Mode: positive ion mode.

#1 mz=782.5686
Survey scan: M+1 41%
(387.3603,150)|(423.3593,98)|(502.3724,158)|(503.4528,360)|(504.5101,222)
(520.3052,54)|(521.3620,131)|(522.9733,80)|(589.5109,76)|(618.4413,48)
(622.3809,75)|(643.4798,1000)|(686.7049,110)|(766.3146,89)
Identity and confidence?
Tentative composition C44H81NO8P+. This scan alone may not settle the call. Eluted at 89.5 min. Collision energy 35.

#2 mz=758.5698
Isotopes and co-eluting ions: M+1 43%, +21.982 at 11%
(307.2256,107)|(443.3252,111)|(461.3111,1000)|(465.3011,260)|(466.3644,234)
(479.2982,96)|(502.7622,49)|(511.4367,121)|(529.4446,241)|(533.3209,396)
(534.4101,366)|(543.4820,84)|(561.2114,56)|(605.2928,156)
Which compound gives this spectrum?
Tentative composition C42H81NO8P+. Eluted at 89.6 min. Collision energy 35.

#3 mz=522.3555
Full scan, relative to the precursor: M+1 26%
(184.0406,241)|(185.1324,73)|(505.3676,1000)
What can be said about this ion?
Tentative composition C26H53NO7P+. This scan alone may not settle the call. Much of the strong signal is not assigned to this ion. Eluted at 89.6 min. Collision energy 35.

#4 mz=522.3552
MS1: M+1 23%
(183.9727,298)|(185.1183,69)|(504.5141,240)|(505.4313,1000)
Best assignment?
Tentative composition C26H53NO7P+. Much of the strong signal is not assigned to this ion. Eluted at 89.6 min. Collision energy 35.

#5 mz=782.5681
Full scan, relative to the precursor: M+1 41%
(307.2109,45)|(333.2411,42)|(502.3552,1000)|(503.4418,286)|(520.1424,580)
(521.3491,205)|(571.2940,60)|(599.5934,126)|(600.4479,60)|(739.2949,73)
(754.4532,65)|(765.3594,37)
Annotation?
Tentative composition C44H81NO8P+. Eluted at 89.7 min. Collision energy 35.

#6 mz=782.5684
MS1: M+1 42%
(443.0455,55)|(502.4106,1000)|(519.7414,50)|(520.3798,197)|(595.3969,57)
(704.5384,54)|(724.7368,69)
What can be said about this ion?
Tentative composition C44H81NO8P+. Eluted at 89.7 min. Collision energy 35.

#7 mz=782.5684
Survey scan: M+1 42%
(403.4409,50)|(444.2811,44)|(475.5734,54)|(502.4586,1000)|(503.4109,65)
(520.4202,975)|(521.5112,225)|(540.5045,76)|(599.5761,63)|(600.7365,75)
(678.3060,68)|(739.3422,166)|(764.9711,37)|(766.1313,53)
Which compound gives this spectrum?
Tentative composition C44H81NO8P+. Eluted at 89.7 min. Collision energy 35.

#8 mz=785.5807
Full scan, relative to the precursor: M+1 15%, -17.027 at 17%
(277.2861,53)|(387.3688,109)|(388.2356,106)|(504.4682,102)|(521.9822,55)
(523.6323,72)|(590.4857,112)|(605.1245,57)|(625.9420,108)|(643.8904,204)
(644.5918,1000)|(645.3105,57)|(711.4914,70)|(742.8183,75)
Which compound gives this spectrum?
Tentatively the lipid PE 38:4 (C43H78NO8P, [M+NH4]+). Estimated probability 0.57. Eluted at 89.7 min. Collision energy 35.
Peak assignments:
  m/z 388.2356 C22H32N2O4+•

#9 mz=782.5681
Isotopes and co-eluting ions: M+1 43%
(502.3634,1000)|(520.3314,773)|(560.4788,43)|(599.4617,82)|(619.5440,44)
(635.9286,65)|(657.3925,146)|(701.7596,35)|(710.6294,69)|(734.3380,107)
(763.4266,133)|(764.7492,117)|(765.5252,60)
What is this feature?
Tentative composition C44H81NO8P+. Estimated probability 0.53. Eluted at 89.7 min. Collision energy 35.
Peak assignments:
  m/z 502.3634 C27H53NO5P+
  m/z 520.3314 C30H49O5P+•
  m/z 560.4788 C32H67NO4P+

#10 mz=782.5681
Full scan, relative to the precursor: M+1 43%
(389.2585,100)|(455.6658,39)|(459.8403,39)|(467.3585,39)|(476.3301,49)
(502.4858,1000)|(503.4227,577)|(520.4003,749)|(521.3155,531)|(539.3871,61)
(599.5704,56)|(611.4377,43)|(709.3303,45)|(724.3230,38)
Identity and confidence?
Tentatively the lipid PC 36:4 (C44H80NO8P, [M+H]+). Estimated probability 0.61. Eluted at 89.7 min. Collision energy 35.
Peak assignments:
  m/z 476.3301 C28H47NO3P+
  m/z 503.4227 C29H60O4P+
  m/z 520.4003 C31H54NO5+
  m/z 539.3871 C31H56O5P+

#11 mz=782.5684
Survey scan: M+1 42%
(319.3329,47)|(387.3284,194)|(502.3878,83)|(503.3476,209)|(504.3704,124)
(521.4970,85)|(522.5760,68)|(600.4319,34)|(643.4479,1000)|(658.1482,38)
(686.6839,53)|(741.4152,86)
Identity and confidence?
Tentative composition C44H81NO8P+. Much of the strong signal is not assigned to this ion. Eluted at 89.9 min. Collision energy 35.

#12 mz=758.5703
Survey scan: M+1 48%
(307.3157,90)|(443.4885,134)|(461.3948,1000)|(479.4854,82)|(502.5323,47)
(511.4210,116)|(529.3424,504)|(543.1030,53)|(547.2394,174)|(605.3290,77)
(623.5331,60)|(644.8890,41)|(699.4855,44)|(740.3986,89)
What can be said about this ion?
Tentative composition C42H81NO8P+. This scan alone may not settle the call. Eluted at 90.0 min. Collision energy 35.

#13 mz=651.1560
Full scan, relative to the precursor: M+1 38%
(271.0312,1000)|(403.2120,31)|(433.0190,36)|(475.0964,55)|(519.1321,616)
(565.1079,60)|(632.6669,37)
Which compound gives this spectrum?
Formula candidates: C21H37N2O17P2+ 0.32. Eluted at 90.0 min. Collision energy 35.

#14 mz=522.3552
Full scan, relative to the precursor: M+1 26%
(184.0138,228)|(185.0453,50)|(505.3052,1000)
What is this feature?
Tentative composition C26H53NO7P+. This scan alone may not settle the call. Much of the strong signal is not assigned to this ion. Eluted at 90.0 min. Collision energy 35.

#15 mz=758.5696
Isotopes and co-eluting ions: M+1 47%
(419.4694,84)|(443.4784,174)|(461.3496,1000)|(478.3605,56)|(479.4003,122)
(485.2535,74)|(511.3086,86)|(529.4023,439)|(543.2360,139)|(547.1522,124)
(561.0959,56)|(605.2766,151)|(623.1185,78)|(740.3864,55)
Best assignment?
Tentative composition C42H81NO8P+. Likely class: Glycerophospholipids. Estimated probability 0.85. Eluted at 90.0 min. Collision energy 35.
Peak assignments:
  m/z 461.3496 C28H47NO4+•
  m/z 529.4023 C30H58O5P+

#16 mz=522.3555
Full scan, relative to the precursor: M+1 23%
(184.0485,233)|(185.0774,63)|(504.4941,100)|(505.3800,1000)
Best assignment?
Tentative composition C26H53NO7P+. This scan alone may not settle the call. Much of the strong signal is not assigned to this ion. Eluted at 90.1 min. Collision energy 35.

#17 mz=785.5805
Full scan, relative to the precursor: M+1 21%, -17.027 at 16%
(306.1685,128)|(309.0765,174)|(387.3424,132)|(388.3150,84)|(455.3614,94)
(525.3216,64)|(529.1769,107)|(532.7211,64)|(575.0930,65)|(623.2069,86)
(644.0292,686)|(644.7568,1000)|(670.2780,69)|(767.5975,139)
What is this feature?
Tentative composition C43H82N2O8P+. Much of the strong signal is not assigned to this ion. Eluted at 90.1 min. Collision energy 35.

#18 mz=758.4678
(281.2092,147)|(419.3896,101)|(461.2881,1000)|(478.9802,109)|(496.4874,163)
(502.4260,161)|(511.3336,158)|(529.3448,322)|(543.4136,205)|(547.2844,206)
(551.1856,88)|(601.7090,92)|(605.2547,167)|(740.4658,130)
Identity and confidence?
Tentative composition C39H68NO13+. Estimated probability 0.66. The spectrum may be mixed. Eluted at 90.1 min. Collision energy 35.
Peak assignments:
  m/z 419.3896 C28H51O2+
  m/z 461.2881 C27H41O6+
  m/z 496.4874 C35H62N+
  m/z 502.4260 C32H56NO3+

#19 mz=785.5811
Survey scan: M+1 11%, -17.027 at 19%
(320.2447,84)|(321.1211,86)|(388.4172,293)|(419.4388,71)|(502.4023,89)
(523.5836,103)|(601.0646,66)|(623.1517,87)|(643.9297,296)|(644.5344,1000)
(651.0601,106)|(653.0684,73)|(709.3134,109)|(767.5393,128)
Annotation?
Tentative composition C43H82N2O8P+. Eluted at 90.2 min. Collision energy 35.

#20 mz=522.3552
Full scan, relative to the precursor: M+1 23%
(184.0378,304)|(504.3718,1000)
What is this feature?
Tentative composition C26H53NO7P+. Much of the strong signal is not assigned to this ion. Eluted at 90.4 min. Collision energy 35.

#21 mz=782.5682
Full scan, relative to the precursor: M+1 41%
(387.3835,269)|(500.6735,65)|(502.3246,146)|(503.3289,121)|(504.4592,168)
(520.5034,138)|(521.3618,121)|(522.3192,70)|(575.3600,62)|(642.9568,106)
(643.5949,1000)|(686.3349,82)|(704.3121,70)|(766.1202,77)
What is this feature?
Tentative composition C44H81NO8P+. Estimated probability 0.57. Eluted at 90.4 min. Collision energy 35.
Peak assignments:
  m/z 387.3835 C24H51O3+
  m/z 521.3618 C27H54O7P+
  m/z 522.3192 C25H49NO8P+

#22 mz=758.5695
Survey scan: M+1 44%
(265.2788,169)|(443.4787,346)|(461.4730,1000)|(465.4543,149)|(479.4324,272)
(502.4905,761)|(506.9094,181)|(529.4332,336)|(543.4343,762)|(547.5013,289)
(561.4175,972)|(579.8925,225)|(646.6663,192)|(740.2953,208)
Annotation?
Tentative composition C42H81NO8P+. This scan alone may not settle the call. Eluted at 90.4 min. Collision energy 35.

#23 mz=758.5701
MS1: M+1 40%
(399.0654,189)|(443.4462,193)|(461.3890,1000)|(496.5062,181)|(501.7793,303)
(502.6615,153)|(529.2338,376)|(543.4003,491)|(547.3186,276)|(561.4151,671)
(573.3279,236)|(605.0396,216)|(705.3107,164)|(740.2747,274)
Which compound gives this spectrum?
Probably PC 34:2, C42H80NO8P, as [M+H]+. Eluted at 90.4 min. Collision energy 35.

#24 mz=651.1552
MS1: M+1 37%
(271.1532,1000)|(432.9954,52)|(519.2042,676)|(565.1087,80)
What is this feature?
Formula candidates: C37H26F3N2O4S+ 0.35. Eluted at 90.5 min. Collision energy 35.

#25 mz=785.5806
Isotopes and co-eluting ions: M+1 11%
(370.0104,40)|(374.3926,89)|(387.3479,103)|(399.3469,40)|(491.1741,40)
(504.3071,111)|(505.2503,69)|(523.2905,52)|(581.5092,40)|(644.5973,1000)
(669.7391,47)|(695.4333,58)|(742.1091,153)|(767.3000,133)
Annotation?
Tentative composition C43H82N2O8P+. Eluted at 90.6 min. Collision energy 35.
Peak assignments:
  m/z 387.3479 C23H47O4+
  m/z 399.3469 C24H47O4+
  m/z 504.3071 C25H47NO7P+
  m/z 644.5973 C42H78NO3+

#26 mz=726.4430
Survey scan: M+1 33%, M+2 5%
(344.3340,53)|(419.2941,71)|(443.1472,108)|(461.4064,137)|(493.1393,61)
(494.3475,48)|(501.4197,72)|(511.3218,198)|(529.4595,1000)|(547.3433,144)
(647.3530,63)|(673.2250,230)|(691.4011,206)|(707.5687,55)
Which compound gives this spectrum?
Tentative composition C38H64NO12+. This ion alone may not settle the call. Estimated probability 0.63. Eluted at 90.6 min. Collision energy 35.
Peak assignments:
  m/z 494.3475 C28H48NO6+
  m/z 529.4595 C35H61O3+
  m/z 547.3433 C35H47O5+

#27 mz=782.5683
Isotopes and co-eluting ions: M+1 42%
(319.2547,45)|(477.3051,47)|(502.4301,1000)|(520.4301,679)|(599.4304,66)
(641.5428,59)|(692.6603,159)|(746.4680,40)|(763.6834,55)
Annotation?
Tentative composition C44H81NO8P+. Estimated probability 0.55. Eluted at 90.6 min. Collision energy 35.

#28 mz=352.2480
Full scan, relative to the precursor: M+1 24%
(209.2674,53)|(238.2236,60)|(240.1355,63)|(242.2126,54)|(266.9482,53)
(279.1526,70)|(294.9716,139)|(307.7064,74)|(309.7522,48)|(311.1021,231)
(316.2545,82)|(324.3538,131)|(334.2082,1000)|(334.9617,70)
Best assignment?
Tentative composition C20H34NO4+. Much of the strong signal is not assigned to this ion. Eluted at 90.6 min. Collision energy 35.

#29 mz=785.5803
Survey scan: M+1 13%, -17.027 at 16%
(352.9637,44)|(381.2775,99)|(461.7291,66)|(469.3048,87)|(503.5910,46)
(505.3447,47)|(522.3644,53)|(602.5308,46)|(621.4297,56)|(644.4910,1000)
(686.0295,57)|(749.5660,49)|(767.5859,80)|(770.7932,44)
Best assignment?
Tentatively the lipid PE 38:4 (C43H78NO8P, [M+NH4]+). Estimated probability 0.57. Eluted at 90.7 min. Collision energy 35.
Peak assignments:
  m/z 469.3048 C21H46N2O7P+
  m/z 602.5308 C42H68NO+

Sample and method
Listed for the study as a whole: Petroselinum crispum, blank sample
Acquired on: LTQ-FT (Thermo Fisher Scientific)
Run details: organism: Petroselinum crispum; cultivar: Paramount; treatment: greenhouse grown, 34S labeled; tissue: shoot
Dataset: LC-MS analysis of parsley
